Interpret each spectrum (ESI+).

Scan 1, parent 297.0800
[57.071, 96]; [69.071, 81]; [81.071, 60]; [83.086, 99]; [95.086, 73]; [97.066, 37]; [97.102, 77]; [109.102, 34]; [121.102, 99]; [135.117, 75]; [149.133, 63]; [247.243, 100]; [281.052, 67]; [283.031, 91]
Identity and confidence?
Fragments with one fitting formula: 121.102 C9H13+, 109.102 C8H13+, 97.102 C7H13+, 97.066 C6H9O+, 95.086 C7H11+, 83.086 C6H11+, 81.071 C6H9+, 69.071 C5H9+. Retention 425 s.

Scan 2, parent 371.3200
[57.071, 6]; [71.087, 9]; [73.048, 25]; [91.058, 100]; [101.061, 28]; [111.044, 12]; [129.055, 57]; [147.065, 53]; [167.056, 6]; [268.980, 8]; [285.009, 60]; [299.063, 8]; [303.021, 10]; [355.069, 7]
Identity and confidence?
Fragments with one fitting formula: 111.044 C6H7O2+, 101.061 C5H9O2+. Retention 422 s.

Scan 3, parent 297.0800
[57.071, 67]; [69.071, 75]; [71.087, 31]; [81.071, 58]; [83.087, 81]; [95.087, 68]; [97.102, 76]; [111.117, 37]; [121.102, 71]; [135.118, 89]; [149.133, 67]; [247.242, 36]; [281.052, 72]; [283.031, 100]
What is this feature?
Fragments with one fitting formula: 135.118 C10H15+, 121.102 C9H13+, 111.117 C8H15+, 97.102 C7H13+, 95.087 C7H11+. Retention 426 s.

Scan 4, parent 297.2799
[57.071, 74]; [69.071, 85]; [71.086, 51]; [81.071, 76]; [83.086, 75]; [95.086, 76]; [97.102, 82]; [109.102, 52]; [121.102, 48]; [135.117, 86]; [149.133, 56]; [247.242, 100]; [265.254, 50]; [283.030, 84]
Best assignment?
Ion formula C19H37O2+; adduct and structure open. Estimated probability 1.00. Retention 418 s.
Peak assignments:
- 57.071 = C4H9+
- 69.071 = C5H9+
- 71.086 = C5H11+
- 81.071 = C6H9+
- 83.086 = C6H11+
- 95.086 = C7H11+
- 97.102 = C7H13+
- 109.102 = C8H13+
- 121.102 = C9H13+
- 135.117 = C10H15+
- 149.133 = C11H17+
- 265.254 = C18H33O+ (loss of CH4O)

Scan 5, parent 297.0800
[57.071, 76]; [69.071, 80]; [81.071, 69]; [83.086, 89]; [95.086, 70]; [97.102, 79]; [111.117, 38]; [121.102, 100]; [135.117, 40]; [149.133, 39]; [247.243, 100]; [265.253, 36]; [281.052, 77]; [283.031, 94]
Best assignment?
Fragments with one fitting formula: 135.117 C10H15+, 121.102 C9H13+, 111.117 C8H15+, 97.102 C7H13+, 95.086 C7H11+, 83.086 C6H11+, 81.071 C6H9+, 69.071 C5H9+. Retention 428 s.

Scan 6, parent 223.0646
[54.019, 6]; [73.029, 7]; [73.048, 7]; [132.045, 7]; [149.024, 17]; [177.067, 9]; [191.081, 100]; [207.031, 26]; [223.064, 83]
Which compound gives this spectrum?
Fragments with one fitting formula: 132.045 C8H6NO+, 73.029 C3H5O2+. Retention 418 s.

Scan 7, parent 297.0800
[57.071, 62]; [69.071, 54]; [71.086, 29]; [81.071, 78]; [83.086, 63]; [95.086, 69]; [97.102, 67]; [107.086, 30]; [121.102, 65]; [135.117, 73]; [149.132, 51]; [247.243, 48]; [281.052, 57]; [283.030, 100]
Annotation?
Fragments with one fitting formula: 135.117 C10H15+, 121.102 C9H13+, 107.086 C8H11+, 97.102 C7H13+, 95.086 C7H11+, 83.086 C6H11+, 81.071 C6H9+, 71.086 C5H11+, 69.071 C5H9+. Retention 419 s.

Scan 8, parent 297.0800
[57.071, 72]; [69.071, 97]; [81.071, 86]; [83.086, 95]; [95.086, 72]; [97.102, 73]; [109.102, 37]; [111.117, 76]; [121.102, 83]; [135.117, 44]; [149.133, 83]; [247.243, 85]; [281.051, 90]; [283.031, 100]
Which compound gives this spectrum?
Fragments with one fitting formula: 121.102 C9H13+, 111.117 C8H15+, 109.102 C8H13+, 97.102 C7H13+, 95.086 C7H11+, 83.086 C6H11+, 81.071 C6H9+, 69.071 C5H9+. Retention 429 s.

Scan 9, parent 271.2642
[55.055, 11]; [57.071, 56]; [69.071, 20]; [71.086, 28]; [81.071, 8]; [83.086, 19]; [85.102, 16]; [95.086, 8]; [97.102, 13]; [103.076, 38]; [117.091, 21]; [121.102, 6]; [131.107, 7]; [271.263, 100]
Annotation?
Fragments with one fitting formula: 131.107 C7H15O2+, 117.091 C6H13O2+, 103.076 C5H11O2+, 97.102 C7H13+, 85.102 C6H13+, 83.086 C6H11+, 71.086 C5H11+, 69.071 C5H9+. Retention 424 s.

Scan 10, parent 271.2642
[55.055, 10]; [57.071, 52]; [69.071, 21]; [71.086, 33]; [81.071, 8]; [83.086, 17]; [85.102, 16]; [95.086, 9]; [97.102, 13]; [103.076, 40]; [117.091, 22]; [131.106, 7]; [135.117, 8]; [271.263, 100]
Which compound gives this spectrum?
Fragments with one fitting formula: 117.091 C6H13O2+, 103.076 C5H11O2+, 97.102 C7H13+, 85.102 C6H13+, 83.086 C6H11+, 71.086 C5H11+, 69.071 C5H9+. Retention 428 s.

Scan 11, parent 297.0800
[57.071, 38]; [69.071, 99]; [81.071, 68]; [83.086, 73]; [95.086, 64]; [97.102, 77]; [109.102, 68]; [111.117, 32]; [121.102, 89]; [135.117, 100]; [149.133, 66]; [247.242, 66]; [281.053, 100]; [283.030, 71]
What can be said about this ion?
Fragments with one fitting formula: 135.117 C10H15+, 121.102 C9H13+, 111.117 C8H15+, 109.102 C8H13+, 97.102 C7H13+, 95.086 C7H11+, 83.086 C6H11+, 81.071 C6H9+. Retention 420 s.

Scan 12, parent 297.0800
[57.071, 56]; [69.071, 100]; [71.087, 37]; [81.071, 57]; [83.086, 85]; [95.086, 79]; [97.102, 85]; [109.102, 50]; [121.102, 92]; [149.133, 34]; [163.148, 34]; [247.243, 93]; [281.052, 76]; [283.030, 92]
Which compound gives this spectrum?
Fragments with one fitting formula: 121.102 C9H13+, 109.102 C8H13+, 97.102 C7H13+, 95.086 C7H11+, 83.086 C6H11+. Retention 417 s.

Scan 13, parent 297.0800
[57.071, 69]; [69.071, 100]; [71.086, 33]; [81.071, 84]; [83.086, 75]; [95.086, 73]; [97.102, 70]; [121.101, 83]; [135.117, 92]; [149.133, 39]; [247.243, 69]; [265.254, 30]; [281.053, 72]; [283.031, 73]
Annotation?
Fragments with one fitting formula: 135.117 C10H15+, 121.101 C9H13+, 97.102 C7H13+, 95.086 C7H11+, 83.086 C6H11+, 81.071 C6H9+, 71.086 C5H11+. Retention 423 s.

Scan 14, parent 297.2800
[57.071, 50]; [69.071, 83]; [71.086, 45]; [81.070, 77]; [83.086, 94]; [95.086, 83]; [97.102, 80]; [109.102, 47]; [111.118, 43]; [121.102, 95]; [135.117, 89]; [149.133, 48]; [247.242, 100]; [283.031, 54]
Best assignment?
Ion formula C19H37O2+; adduct and structure open. Class: Fatty Acyls. Estimated probability 1.00. Retention 419 s.
Peak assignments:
- 57.071 = C4H9+
- 69.071 = C5H9+
- 71.086 = C5H11+
- 81.070 = C6H9+
- 83.086 = C6H11+
- 95.086 = C7H11+
- 97.102 = C7H13+
- 109.102 = C8H13+
- 111.118 = C8H15+
- 121.102 = C9H13+
- 135.117 = C10H15+
- 149.133 = C11H17+

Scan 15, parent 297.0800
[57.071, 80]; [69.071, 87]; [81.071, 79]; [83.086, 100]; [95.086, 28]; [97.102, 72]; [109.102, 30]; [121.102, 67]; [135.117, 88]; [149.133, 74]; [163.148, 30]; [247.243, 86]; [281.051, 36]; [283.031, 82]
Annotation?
Fragments with one fitting formula: 135.117 C10H15+, 121.102 C9H13+, 109.102 C8H13+, 97.102 C7H13+, 95.086 C7H11+, 83.086 C6H11+, 81.071 C6H9+, 69.071 C5H9+. Retention 422 s.

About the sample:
Species: Streptomyces coelicolor
Instrument: Diones UltiMate 3000
Preparation in this study: Crude extracts of Streptomyces coelicolor analysed by UPLC-MS/MS on a Dionex UltiMate 3000 system.
Study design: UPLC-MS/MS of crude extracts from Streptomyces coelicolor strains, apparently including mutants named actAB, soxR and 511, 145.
Project: Streptomyces data August 2019
Tags: Streptomyces
Accession: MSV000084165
